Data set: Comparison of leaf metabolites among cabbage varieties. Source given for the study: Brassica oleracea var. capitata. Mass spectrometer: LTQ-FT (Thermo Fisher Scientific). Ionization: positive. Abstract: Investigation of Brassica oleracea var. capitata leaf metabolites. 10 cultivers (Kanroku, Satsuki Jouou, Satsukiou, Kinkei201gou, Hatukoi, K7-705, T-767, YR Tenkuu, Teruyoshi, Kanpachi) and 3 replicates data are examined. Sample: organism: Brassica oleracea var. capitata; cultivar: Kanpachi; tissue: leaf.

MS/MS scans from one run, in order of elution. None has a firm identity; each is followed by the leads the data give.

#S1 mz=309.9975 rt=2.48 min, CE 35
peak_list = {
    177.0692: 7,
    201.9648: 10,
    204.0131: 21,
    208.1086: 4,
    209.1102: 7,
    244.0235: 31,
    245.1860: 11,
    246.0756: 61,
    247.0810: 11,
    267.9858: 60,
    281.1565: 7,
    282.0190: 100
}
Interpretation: Reads as inorganic or metal-containing ion. A better scan would help confirm this. Estimated probability 0.78.

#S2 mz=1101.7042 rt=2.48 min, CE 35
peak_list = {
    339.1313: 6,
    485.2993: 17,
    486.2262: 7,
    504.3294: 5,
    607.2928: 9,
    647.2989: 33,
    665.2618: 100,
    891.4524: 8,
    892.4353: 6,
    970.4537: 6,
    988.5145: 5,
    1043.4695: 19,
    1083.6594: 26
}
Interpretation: Tentatively Aureobasidin A, CCC(C)C1NC(=O)C2CCCN2C(=O)C(Cc2ccccc2)N(C)C(=O)C(Cc2ccccc2)NC(=O)C(C(C)C)N(C)C(=O)C(C(C)CC)OC(=O)C(C(C)(C)O)N(C)C(=O)C(CC(C)C)NC(=O)C(C(C)C)N(C)C1=O or a related isomer (C60H92N8O11, [M+H]+). A better scan would help confirm this. Estimated probability 0.52.
Ranked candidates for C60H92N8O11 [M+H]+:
- Aureobasidin A, CCC(C)C1NC(=O)C2CCCN2C(=O)C(Cc2ccccc2)N(C)C(=O)C(Cc2ccccc2)NC(=O)C(C(C)C)N(C)C(=O)C(C(C)CC)OC(=O)C(C(C)(C)O)N(C)C(=O)C(CC(C)C)NC(=O)C(C(C)C)N(C)C1=O, p=0.52
- CCC(C)C1OC(=O)C(C(C)(C)O)N(C)C(=O)C(CC(C)C)NC(=O)C(C(C)C)N(C)C(=O)C(CC(C)C)NC(=O)C2CCCN2C(=O)C(Cc2ccccc2)N(C)C(=O)C(Cc2ccccc2)NC(=O)C(C(C)C)N(C)C1=O, p=0.04
- CCC(C)C1NC(=O)C2CCCN2C(=O)C(Cc2ccccc2)N(C)C(=O)C(Cc2ccccc2)NC(=O)C(C(C)C)N(C)C(=O)C(C(C)CC)OC(=O)C(C(O)CC)N(C)C(=O)C(CC(C)C)NC(=O)C(C(C)C)N(C)C1=O, p=0.03
- something else, p=0.41
Peak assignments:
- 891.4524 C45H63N8O11+

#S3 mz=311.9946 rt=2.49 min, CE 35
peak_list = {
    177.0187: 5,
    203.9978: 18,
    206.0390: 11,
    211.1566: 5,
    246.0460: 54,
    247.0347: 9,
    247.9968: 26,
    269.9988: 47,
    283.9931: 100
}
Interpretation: Reads as inorganic or metal-containing ion. A better scan would help confirm this. Estimated probability 0.78.

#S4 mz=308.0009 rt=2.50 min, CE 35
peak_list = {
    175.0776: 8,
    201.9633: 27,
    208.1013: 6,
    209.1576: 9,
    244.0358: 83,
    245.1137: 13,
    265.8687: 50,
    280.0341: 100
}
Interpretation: Reads as inorganic or metal-containing ion. A better scan would help confirm this. Estimated probability 0.78.

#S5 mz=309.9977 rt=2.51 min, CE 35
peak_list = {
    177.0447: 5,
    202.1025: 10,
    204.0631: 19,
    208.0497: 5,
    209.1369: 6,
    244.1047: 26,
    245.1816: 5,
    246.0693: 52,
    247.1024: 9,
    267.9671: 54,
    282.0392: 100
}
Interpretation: Reads as inorganic or metal-containing ion. A better scan would help confirm this. Estimated probability 0.78.

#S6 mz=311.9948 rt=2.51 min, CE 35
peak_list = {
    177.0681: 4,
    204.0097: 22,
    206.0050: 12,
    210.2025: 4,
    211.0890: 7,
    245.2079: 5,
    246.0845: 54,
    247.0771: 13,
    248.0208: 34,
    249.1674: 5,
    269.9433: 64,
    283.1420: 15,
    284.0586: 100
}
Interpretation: Reads as inorganic or metal-containing ion. A better scan would help confirm this. Estimated probability 0.78.

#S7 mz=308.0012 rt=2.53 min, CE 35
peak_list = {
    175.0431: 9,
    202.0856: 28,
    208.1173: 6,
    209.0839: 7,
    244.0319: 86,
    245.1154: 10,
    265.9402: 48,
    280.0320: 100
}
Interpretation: Reads as inorganic or metal-containing ion. A better scan would help confirm this. Estimated probability 0.78.

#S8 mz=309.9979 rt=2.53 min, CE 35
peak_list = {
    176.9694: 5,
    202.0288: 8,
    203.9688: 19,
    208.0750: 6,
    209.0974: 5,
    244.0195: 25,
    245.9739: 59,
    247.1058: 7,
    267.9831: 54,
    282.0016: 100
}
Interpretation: Reads as inorganic or metal-containing ion. A better scan would help confirm this. Estimated probability 0.78.

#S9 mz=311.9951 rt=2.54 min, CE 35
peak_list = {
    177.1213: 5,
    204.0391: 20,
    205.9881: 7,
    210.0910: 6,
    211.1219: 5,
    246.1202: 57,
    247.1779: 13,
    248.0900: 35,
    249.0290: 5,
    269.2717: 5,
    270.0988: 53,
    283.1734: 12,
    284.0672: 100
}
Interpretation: Reads as inorganic or metal-containing ion. A better scan would help confirm this. Estimated probability 0.78.

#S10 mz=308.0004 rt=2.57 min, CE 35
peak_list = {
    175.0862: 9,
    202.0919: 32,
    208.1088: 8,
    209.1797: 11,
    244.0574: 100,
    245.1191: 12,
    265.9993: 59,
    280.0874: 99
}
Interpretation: Reads as inorganic or metal-containing ion. A better scan would help confirm this. Estimated probability 0.78.

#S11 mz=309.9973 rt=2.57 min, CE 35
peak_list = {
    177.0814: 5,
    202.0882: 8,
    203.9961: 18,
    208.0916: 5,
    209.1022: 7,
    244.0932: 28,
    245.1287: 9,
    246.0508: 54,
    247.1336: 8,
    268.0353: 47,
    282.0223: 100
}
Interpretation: Reads as inorganic or metal-containing ion. A better scan would help confirm this. Estimated probability 0.78.

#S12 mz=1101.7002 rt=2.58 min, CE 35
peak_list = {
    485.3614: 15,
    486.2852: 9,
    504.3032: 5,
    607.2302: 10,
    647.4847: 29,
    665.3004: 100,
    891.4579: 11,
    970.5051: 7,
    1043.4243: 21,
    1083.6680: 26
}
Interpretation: Tentatively Aureobasidin A, CCC(C)C1NC(=O)C2CCCN2C(=O)C(Cc2ccccc2)N(C)C(=O)C(Cc2ccccc2)NC(=O)C(C(C)C)N(C)C(=O)C(C(C)CC)OC(=O)C(C(C)(C)O)N(C)C(=O)C(CC(C)C)NC(=O)C(C(C)C)N(C)C1=O or a related isomer (C60H92N8O11, [M+H]+). A better scan would help confirm this. Estimated probability 0.52.
Ranked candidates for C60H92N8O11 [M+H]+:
- Aureobasidin A, CCC(C)C1NC(=O)C2CCCN2C(=O)C(Cc2ccccc2)N(C)C(=O)C(Cc2ccccc2)NC(=O)C(C(C)C)N(C)C(=O)C(C(C)CC)OC(=O)C(C(C)(C)O)N(C)C(=O)C(CC(C)C)NC(=O)C(C(C)C)N(C)C1=O, p=0.52
- CCC(C)C1OC(=O)C(C(C)(C)O)N(C)C(=O)C(CC(C)C)NC(=O)C(C(C)C)N(C)C(=O)C(CC(C)C)NC(=O)C2CCCN2C(=O)C(Cc2ccccc2)N(C)C(=O)C(Cc2ccccc2)NC(=O)C(C(C)C)N(C)C1=O, p=0.06
- CCC(C)C1NC(=O)C2CCCN2C(=O)C(Cc2ccccc2)N(C)C(=O)C(Cc2ccccc2)NC(=O)C(C(C)C)N(C)C(=O)C(C(C)CC)OC(=O)C(C(O)CC)N(C)C(=O)C(CC(C)C)NC(=O)C(C(C)C)N(C)C1=O, p=0.04
- something else, p=0.38
Peak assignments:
- 891.4579 C45H63N8O11+

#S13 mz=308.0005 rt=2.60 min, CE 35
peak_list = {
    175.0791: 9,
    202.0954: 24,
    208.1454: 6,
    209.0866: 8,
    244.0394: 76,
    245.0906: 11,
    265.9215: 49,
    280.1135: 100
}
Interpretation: Reads as inorganic or metal-containing ion. A better scan would help confirm this. Estimated probability 0.78.

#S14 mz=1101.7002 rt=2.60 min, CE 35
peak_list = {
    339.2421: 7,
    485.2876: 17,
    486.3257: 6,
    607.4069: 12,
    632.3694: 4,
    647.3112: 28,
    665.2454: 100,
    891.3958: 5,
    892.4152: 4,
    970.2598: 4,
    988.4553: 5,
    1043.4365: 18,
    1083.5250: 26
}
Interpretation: Tentatively Aureobasidin A, CCC(C)C1NC(=O)C2CCCN2C(=O)C(Cc2ccccc2)N(C)C(=O)C(Cc2ccccc2)NC(=O)C(C(C)C)N(C)C(=O)C(C(C)CC)OC(=O)C(C(C)(C)O)N(C)C(=O)C(CC(C)C)NC(=O)C(C(C)C)N(C)C1=O or a related isomer (C60H92N8O11, [M+H]+). A better scan would help confirm this. Estimated probability 0.52.
Ranked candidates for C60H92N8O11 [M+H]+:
- Aureobasidin A, CCC(C)C1NC(=O)C2CCCN2C(=O)C(Cc2ccccc2)N(C)C(=O)C(Cc2ccccc2)NC(=O)C(C(C)C)N(C)C(=O)C(C(C)CC)OC(=O)C(C(C)(C)O)N(C)C(=O)C(CC(C)C)NC(=O)C(C(C)C)N(C)C1=O, p=0.52
- CCC(C)C1OC(=O)C(C(C)(C)O)N(C)C(=O)C(CC(C)C)NC(=O)C(C(C)C)N(C)C(=O)C(CC(C)C)NC(=O)C2CCCN2C(=O)C(Cc2ccccc2)N(C)C(=O)C(Cc2ccccc2)NC(=O)C(C(C)C)N(C)C1=O, p=0.06
- CCC(C)C1NC(=O)C2CCCN2C(=O)C(Cc2ccccc2)N(C)C(=O)C(Cc2ccccc2)NC(=O)C(C(C)C)N(C)C(=O)C(C(C)CC)OC(=O)C(C(O)CC)N(C)C(=O)C(CC(C)C)NC(=O)C(C(C)C)N(C)C1=O, p=0.04
- something else, p=0.38
Peak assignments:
- 665.2454 C33H37N4O11+

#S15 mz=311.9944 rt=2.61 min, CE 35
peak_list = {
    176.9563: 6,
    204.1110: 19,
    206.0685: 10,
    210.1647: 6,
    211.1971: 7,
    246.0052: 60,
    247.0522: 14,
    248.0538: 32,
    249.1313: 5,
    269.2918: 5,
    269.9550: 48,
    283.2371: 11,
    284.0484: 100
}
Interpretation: Reads as inorganic or metal-containing ion. A better scan would help confirm this. Estimated probability 0.78.

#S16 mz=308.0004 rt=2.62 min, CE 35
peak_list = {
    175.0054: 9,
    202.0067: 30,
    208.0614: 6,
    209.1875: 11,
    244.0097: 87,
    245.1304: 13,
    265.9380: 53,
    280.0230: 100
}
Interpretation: Reads as inorganic or metal-containing ion. A better scan would help confirm this. Estimated probability 0.78.
